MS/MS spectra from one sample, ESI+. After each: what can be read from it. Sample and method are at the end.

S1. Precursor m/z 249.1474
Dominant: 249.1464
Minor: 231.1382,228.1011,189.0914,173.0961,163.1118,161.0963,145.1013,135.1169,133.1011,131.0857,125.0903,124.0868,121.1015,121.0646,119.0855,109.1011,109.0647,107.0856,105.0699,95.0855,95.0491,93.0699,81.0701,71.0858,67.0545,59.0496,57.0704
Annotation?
Mass differences fit H2O to 231.1382. Small ions: 145.1013 C11H13+, 135.1169 C10H15+, 133.1011 C10H13+, 131.0857 C10H11+, 121.1015 C9H13+, 119.0855 C9H11+, 109.1011 C8H13+, 107.0856 C8H11+, 105.0699 C8H9+, 95.0855 C7H11+, 93.0699 C7H9+, 81.0701 C6H9+, 71.0858 C5H11+, 67.0545 C5H7+, 59.0496 C3H7O+, 57.0704 C4H9+. RT = 3.3 min

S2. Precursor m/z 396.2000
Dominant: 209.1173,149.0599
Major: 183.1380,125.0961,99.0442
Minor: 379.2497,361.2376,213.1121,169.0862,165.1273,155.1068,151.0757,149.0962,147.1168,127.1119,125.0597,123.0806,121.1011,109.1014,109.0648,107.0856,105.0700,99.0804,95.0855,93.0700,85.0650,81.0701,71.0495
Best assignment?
C20H30NO7+; most likely C20H26O7 as [M+NH4]+. No structure assigned. A better scan would help confirm this. Confidence 0.80. RT = 3.3 min.
Peak formulas, by exact mass: 71.0495: C4H7O+; 81.0701: C6H9+; 85.0650: C5H9O+; 93.0700: C7H9+; 95.0855: C7H11+; 99.0442: C5H7O2+; 99.0804: C6H11O+; 105.0700: C8H9+; 107.0856: C8H11+; 109.0648: C7H9O+; 109.1014: C8H13+; 121.1011: C9H13+; 123.0806: C8H11O+; 125.0597: C7H9O2+; 125.0961: C8H13O+; 127.1119: C8H15O+; 147.1168: C11H15+; 149.0599: C9H9O2+; 149.0962: C10H13O+; 151.0757: C9H11O2+; 155.1068: C9H15O2+; 165.1273: C11H17O+; 169.0862: C9H13O3+; 183.1380: C11H19O2+; 209.1173: C12H17O3+; 213.1121: C11H17O4+

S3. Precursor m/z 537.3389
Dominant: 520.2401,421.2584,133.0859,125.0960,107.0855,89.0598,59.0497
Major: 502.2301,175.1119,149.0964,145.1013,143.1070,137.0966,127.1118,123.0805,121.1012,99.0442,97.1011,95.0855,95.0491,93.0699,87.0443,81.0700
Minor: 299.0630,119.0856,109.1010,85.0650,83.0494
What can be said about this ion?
Ion formula probably C30H49O8+. A better scan would help confirm this. Confidence 0.75. RT = 3.0 min.
Peak formulas, by exact mass: 59.0497: C3H7O+; 81.0700: C6H9+; 83.0494: C5H7O+; 85.0650: C5H9O+; 87.0443: C4H7O2+; 93.0699: C7H9+; 95.0491: C6H7O+; 95.0855: C7H11+; 97.1011: C7H13+; 99.0442: C5H7O2+; 107.0855: C8H11+; 109.1010: C8H13+; 119.0856: C9H11+; 121.1012: C9H13+; 123.0805: C8H11O+; 125.0960: C8H13O+; 127.1118: C8H15O+; 137.0966: C9H13O+; 143.1070: C8H15O2+; 145.1013: C11H13+; 149.0964: C10H13O+; 175.1119: C12H15O+; 421.2584: C24H37O6+

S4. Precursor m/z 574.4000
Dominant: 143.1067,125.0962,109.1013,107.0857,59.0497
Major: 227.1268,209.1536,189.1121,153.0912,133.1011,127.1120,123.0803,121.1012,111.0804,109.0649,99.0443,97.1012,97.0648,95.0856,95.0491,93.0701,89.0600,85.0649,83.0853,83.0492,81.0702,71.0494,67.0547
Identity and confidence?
Small ions: 133.1011 C10H13+, 121.1012 C9H13+, 109.1013 C8H13+, 107.0857 C8H11+, 97.1012 C7H13+, 95.0856 C7H11+, 93.0701 C7H9+, 89.0600 C4H9O2+, 83.0853 C6H11+, 81.0702 C6H9+, 67.0547 C5H7+, 59.0497 C3H7O+. RT = 3.4 min

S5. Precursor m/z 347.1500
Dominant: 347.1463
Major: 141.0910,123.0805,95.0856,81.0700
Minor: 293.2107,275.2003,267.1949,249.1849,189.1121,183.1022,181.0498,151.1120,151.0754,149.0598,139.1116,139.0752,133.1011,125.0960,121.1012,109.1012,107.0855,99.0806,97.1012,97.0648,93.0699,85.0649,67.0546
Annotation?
Ion formula probably C19H23O6+. This spectrum alone may not be enough to confirm it. Confidence 0.67. RT = 3.1 min.
Peak formulas, by exact mass: 67.0546: C5H7+; 81.0700: C6H9+; 85.0649: C5H9O+; 93.0699: C7H9+; 95.0856: C7H11+; 97.0648: C6H9O+; 97.1012: C7H13+; 99.0806: C6H11O+; 107.0855: C8H11+; 109.1012: C8H13+; 121.1012: C9H13+; 123.0805: C8H11O+; 125.0960: C8H13O+; 133.1011: C10H13+; 139.0752: C8H11O2+; 139.1116: C9H15O+; 141.0910: C8H13O2+; 149.0598: C9H9O2+; 151.0754: C9H11O2+; 151.1120: C10H15O+; 181.0498: C9H9O4+; 183.1022: C10H15O3+; 189.1121: C9H17O4+; 347.1463: C19H23O6+ (precursor)

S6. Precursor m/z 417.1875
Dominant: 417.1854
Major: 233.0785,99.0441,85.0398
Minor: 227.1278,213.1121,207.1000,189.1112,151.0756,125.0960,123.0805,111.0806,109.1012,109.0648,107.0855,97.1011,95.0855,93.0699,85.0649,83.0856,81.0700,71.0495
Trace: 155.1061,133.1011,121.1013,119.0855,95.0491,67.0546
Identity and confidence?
Small ions: 133.1011 C10H13+, 121.1013 C9H13+, 119.0855 C9H11+, 109.1012 C8H13+, 107.0855 C8H11+, 97.1011 C7H13+, 95.0855 C7H11+, 93.0699 C7H9+, 85.0398 C3H5N2O+, 83.0856 C6H11+, 81.0700 C6H9+, 67.0546 C5H7+. Tentative formulas, best first: C18H29N2O9+ 0.17. RT = 3.2 min

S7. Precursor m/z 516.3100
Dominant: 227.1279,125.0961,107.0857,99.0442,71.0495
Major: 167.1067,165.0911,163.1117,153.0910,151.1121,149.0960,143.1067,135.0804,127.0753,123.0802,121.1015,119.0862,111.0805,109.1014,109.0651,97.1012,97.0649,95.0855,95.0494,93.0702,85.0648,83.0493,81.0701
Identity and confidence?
Small ions: 121.1015 C9H13+, 119.0862 C9H11+, 109.1014 C8H13+, 107.0857 C8H11+, 97.1012 C7H13+, 95.0855 C7H11+, 93.0702 C7H9+, 81.0701 C6H9+. Tentative formulas, best first: C33H42NO4+ 0.24; C26H47NO7P+ 0.22. RT = 3.4 min

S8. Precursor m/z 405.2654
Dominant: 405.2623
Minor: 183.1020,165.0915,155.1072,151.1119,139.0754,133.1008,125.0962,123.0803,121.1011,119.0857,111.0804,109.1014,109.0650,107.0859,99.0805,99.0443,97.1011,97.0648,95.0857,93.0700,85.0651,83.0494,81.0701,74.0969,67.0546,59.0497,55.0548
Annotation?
Small ions: 121.1011 C9H13+, 119.0857 C9H11+, 109.1014 C8H13+, 107.0859 C8H11+, 97.1011 C7H13+, 95.0857 C7H11+, 93.0700 C7H9+, 81.0701 C6H9+, 74.0969 C4H12N+, 67.0546 C5H7+, 59.0497 C3H7O+, 55.0548 C4H7+. RT = 3.3 min

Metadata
Organism: Homo sapiens
Mass spectrometer: Q Exactive
Study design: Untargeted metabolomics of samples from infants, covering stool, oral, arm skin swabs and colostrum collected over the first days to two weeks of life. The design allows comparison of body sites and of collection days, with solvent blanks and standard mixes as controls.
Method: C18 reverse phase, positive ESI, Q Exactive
Material: oral cavity swab
Extract: ethanol-water (9:1)
Keywords: SEED, untargeted metabolomics, fecal
Accession: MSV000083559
